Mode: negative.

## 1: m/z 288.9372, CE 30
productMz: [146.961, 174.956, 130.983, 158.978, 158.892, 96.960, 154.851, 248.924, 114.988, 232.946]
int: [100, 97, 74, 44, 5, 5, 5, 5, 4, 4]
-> Reads as inorganic or metal-containing ion. Estimated probability 0.80.

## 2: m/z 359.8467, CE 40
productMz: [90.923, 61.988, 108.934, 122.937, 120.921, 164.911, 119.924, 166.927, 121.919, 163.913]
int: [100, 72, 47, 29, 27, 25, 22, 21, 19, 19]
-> Reads as inorganic or metal-containing ion. A better scan would help confirm this. Estimated probability 0.78.

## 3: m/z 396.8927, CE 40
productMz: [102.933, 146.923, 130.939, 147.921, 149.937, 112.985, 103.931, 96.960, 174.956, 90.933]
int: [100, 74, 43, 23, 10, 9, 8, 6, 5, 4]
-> Reads as inorganic or metal-containing ion. Estimated probability 0.80.

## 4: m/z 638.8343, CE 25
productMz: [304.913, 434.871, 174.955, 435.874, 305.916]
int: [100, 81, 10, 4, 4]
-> Reads as inorganic or metal-containing ion. Estimated probability 0.80.

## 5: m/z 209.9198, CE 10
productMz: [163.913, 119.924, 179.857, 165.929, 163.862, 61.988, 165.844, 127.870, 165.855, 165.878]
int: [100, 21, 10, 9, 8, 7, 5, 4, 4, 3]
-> Reads as inorganic or metal-containing ion. A better scan would help confirm this. Estimated probability 0.78.

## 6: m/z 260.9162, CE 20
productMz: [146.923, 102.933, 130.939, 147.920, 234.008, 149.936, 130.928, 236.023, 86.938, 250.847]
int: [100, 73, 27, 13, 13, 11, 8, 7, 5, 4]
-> Reads as inorganic or metal-containing ion. Estimated probability 0.80.

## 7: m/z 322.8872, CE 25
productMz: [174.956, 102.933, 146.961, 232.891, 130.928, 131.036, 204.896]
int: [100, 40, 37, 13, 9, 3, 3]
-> Reads as inorganic or metal-containing ion. Estimated probability 0.80.

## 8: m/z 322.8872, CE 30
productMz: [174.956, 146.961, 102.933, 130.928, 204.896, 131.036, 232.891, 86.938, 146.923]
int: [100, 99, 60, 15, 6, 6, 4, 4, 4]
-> Reads as inorganic or metal-containing ion. Estimated probability 0.80.

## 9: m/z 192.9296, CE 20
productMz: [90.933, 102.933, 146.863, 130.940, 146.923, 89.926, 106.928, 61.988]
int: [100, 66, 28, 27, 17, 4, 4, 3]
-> Reads as inorganic or metal-containing ion. Estimated probability 0.80.

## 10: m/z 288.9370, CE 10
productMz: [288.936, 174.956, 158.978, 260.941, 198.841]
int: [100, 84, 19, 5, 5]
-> Reads as inorganic or metal-containing ion. Estimated probability 0.80.

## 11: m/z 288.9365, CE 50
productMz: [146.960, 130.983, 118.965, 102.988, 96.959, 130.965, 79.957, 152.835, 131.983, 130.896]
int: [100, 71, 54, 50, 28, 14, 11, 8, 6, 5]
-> Reads as inorganic or metal-containing ion. A better scan would help confirm this. Estimated probability 0.78.

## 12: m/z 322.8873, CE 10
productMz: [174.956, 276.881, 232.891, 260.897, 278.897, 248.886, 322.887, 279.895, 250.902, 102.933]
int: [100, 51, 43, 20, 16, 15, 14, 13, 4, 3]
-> Neutral losses: CO2 to 278.897, CH2O2 to 276.881, C2H2O3 to 248.886.

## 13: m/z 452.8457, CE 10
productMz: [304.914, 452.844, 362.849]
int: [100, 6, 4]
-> Reads as inorganic or metal-containing ion. Estimated probability 0.80.

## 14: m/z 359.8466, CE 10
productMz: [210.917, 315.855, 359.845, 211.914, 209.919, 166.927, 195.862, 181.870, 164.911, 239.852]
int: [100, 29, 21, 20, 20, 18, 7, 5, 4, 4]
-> Reads as inorganic or metal-containing ion. Estimated probability 0.80.

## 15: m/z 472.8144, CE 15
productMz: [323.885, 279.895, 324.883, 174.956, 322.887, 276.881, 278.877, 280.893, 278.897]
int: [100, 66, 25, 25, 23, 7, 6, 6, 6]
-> Reads as inorganic or metal-containing ion. A better scan would help confirm this. Estimated probability 0.78.

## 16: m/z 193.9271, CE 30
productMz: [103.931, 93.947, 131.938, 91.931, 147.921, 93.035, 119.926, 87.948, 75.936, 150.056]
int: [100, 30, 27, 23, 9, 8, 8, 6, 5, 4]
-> Reads as inorganic or metal-containing ion. Estimated probability 0.80.

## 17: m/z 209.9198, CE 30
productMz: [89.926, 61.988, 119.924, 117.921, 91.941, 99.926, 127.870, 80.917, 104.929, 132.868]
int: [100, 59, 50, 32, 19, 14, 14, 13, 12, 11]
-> Reads as inorganic or metal-containing ion. Estimated probability 0.80.

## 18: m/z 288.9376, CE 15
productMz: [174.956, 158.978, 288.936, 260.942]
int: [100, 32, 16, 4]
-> Reads as inorganic or metal-containing ion. Estimated probability 0.80.

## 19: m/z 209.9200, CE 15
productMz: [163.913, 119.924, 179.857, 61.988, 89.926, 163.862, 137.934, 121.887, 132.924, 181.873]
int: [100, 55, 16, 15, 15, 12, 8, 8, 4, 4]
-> Reads as inorganic or metal-containing ion. A better scan would help confirm this. Estimated probability 0.78.

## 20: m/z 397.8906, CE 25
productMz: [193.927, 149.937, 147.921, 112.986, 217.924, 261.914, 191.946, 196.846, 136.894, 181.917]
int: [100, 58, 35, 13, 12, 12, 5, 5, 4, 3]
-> Reads as inorganic or metal-containing ion. Estimated probability 0.80.

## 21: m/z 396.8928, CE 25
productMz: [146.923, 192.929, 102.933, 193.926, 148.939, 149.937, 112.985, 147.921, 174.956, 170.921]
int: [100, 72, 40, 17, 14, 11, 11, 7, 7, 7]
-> Reads as inorganic or metal-containing ion. A better scan would help confirm this. Estimated probability 0.78.

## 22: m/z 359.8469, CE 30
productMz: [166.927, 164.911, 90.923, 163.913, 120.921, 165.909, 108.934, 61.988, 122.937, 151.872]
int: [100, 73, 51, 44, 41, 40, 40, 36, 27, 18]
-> Reads as inorganic or metal-containing ion. Estimated probability 0.80.

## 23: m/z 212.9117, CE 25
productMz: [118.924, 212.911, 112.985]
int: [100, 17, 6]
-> Reads as inorganic or metal-containing ion. Estimated probability 0.80.

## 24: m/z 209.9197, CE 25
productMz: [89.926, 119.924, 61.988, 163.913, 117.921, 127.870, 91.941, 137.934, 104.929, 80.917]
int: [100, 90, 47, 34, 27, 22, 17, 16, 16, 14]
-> Reads as inorganic or metal-containing ion. Estimated probability 0.80.

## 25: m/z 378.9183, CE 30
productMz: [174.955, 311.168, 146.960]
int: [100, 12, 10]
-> Reads as inorganic or metal-containing ion. Estimated probability 0.80.

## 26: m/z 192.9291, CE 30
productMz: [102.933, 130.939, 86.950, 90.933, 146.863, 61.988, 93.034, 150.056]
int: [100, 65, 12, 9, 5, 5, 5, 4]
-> Reads as inorganic or metal-containing ion. Estimated probability 0.80.

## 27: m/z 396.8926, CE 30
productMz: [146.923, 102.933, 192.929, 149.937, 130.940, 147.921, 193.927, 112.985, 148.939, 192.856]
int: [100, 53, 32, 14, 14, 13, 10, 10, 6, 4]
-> Reads as inorganic or metal-containing ion. Estimated probability 0.80.

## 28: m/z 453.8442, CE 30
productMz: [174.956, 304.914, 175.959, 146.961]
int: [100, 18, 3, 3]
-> Reads as inorganic or metal-containing ion. Estimated probability 0.80.

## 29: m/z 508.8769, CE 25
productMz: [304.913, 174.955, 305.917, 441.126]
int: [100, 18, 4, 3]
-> Reads as inorganic or metal-containing ion. Estimated probability 0.80.

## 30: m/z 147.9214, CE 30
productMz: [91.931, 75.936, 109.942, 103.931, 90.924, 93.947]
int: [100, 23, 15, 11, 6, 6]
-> Reads as inorganic or metal-containing ion. Estimated probability 0.80.

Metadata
Source given for the study: Homo sapiens
Project: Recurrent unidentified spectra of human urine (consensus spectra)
